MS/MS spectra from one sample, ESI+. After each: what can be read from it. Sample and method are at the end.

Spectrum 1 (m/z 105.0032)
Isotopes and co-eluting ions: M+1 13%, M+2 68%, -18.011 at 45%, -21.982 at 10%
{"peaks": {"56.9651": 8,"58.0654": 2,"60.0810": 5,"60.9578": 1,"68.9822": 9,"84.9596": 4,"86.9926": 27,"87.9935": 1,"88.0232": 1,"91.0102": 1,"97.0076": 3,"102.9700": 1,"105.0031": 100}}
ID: Mass differences fit H2O to 86.9926, 2 H2O to 68.9822. No formula scored well. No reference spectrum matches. Observed at 0.6 min. Collision energy 40.

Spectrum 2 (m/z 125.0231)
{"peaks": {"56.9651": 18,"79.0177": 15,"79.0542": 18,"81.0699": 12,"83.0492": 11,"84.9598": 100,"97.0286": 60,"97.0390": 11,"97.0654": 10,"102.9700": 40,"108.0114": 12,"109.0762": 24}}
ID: Tentative composition C6H5O3+. Some main peaks are unassigned, so the spectrum may be mixed. The spectrum may be mixed. Observed at 0.8 min. Collision energy 40.

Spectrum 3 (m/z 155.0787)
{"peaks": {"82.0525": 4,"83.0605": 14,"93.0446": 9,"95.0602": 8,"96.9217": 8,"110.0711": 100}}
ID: Tentative composition C5H12N2NaO2+. The spectrum may be mixed. Observed at 0.7 min. Collision energy 40.

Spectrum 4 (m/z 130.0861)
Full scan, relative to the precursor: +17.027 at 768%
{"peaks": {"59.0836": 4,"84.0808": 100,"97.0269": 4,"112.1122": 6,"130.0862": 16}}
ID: C6H12NO2+; most likely C6H11NO2 as [M+H]+. No structure assigned. Likely class: Carboxylic acids and derivatives. Estimated probability 0.82. Observed at 0.7 min. Collision energy 40.
Ranked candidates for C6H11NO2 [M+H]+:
Pipecolic acid, O=C(O)C1CCCCN1 0.10
other 0.90
Annotated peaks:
84.0808: C5H10N+ (loss of CH2O2)
130.0862: C6H12NO2+ precursor

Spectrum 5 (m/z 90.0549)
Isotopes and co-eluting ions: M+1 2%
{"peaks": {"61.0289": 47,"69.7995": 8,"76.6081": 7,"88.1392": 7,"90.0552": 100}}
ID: Ion formula C3H8NO2+; adduct and structure open. This scan alone may not settle the call. Estimated probability 0.90. Observed at 0.7 min. Collision energy 40.
Annotated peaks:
61.0289: C2H5O2+ (loss of CH3N)
90.0552: C3H8NO2+ precursor

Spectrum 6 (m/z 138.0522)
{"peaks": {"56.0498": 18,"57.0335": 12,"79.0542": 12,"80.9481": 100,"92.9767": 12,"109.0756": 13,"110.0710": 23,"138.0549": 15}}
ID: Tentative composition C5H9NNaO2+. Another ion of the same compound would help confirm this. Some main peaks are unassigned, so the spectrum may be mixed. Observed at 0.7 min. Collision energy 40.

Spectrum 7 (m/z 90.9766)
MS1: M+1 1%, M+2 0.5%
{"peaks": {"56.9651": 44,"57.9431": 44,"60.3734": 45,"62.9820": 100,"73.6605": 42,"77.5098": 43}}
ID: Reads as inorganic or metal-containing ion. This scan alone may not settle the call. Estimated probability 0.78. Observed at 0.7 min. Collision energy 40.

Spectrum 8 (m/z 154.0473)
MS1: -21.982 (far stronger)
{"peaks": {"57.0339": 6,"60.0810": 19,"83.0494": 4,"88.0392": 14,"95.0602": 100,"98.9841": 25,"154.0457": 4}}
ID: Tentative composition C5H9NNaO3+. Another ion of the same compound would help confirm this. Some main peaks are unassigned, so the spectrum may be mixed. Observed at 0.7 min. Collision energy 40.

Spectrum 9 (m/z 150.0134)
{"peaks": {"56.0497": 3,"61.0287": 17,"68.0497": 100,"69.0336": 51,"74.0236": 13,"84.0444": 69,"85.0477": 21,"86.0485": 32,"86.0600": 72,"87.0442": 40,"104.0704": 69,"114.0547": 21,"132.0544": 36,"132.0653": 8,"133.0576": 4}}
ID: Reads as inorganic or metal-containing ion. This scan alone may not settle the call. Estimated probability 0.78. The spectrum may be mixed. Observed at 0.7 min. Collision energy 40.

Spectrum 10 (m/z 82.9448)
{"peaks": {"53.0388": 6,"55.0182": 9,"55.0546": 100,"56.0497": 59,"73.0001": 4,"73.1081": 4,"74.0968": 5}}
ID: No formula scored well. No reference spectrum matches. Observed at 0.7 min. Collision energy 40.

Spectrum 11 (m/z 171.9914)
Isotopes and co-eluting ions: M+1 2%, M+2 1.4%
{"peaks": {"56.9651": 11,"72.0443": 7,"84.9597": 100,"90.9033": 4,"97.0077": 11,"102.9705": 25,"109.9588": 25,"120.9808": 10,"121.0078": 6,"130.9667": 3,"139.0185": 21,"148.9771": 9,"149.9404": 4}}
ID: Reads as inorganic or metal-containing ion. Estimated probability 0.80. Observed at 0.6 min. Collision energy 40.

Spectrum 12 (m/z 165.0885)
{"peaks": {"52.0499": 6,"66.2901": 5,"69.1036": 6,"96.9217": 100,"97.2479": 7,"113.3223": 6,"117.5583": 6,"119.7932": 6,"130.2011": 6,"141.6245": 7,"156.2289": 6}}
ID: Tentative composition C8H14NaO2+. Another ion of the same compound would help confirm this. Some main peaks are unassigned, so the spectrum may be mixed. The spectrum may be mixed. Observed at 0.7 min. Collision energy 40.

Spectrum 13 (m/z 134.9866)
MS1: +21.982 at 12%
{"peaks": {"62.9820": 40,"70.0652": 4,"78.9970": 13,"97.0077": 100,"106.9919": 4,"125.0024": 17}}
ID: Reads as inorganic or metal-containing ion. This scan alone may not settle the call. Estimated probability 0.78. Observed at 0.6 min. Collision energy 40.

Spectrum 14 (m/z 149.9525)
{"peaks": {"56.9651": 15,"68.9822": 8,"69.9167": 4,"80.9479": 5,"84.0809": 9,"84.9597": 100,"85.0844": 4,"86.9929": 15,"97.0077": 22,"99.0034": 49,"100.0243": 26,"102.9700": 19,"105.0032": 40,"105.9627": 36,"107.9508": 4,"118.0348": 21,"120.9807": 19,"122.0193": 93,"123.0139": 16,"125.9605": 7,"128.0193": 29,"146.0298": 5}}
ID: Mass differences fit CO2 to 105.9627. No formula scored well. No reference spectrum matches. The spectrum may be mixed. Observed at 0.6 min. Collision energy 40.

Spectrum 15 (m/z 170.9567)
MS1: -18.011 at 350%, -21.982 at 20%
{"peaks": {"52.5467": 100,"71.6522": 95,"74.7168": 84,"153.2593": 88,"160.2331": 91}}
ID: Reads as inorganic or metal-containing ion. This scan alone may not settle the call. Estimated probability 0.78. Observed at 0.6 min. Collision energy 40.

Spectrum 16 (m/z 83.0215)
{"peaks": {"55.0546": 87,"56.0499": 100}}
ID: Tentative composition CH4N2NaO+. The spectrum may be mixed. Observed at 0.7 min. Collision energy 40.

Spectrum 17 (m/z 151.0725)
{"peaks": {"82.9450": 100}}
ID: Tentative composition C7H12NaO2+. Another ion of the same compound would help confirm this. Some main peaks are unassigned, so the spectrum may be mixed. The spectrum may be mixed. Observed at 0.7 min. Collision energy 40.

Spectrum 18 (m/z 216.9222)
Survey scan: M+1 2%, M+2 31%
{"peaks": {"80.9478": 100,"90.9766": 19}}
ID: Likely salt cluster ion: C2O2ClF3Na3+. Estimated probability 0.97. Observed at 0.7 min. Collision energy 40.

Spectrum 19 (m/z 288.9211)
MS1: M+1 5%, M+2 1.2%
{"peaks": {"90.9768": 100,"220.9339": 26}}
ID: Reads as inorganic or metal-containing ion. Estimated probability 0.80. Observed at 0.6 min. Collision energy 40.

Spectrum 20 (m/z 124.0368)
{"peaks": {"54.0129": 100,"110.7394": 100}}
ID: Tentative composition C4H7NNaO2+. Another ion of the same compound would help confirm this. Some main peaks are unassigned, so the spectrum may be mixed. Observed at 0.7 min. Collision energy 40.

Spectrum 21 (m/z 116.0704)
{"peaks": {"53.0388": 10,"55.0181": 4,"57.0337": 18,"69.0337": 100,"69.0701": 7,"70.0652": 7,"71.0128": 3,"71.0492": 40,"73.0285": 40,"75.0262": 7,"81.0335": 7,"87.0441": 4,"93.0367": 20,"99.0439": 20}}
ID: Tentative composition C5H10NO2+. May be an in-source fragment. Estimated probability 0.86. The spectrum may be mixed. Observed at 0.7 min. Collision energy 40.
Annotated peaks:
53.0388: C4H5+ (loss of CH5NO2)
55.0181: C3H3O+ (loss of C2H7NO)
57.0337: C3H5O+ (loss of C2H5NO)
69.0337: C4H5O+ (loss of CH5NO)
70.0652: C4H8N+ (loss of CH2O2)
71.0492: C4H7O+ (loss of CH3NO)
73.0285: C3H5O2+ (loss of C2H5N)
81.0335: C5H5O+ (loss of H2O + NH3)
99.0439: C5H7O2+ (loss of NH3)

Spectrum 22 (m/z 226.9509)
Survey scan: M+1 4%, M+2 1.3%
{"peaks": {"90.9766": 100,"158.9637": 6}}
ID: Likely salt cluster ion: C3HO4F3Na3+. Estimated probability 0.97. Observed at 0.7 min. Collision energy 40.

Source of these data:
Organism: Canis lupus familiaris
MS platform: Thermo Q Exactive Orbitrap
Material: serum
This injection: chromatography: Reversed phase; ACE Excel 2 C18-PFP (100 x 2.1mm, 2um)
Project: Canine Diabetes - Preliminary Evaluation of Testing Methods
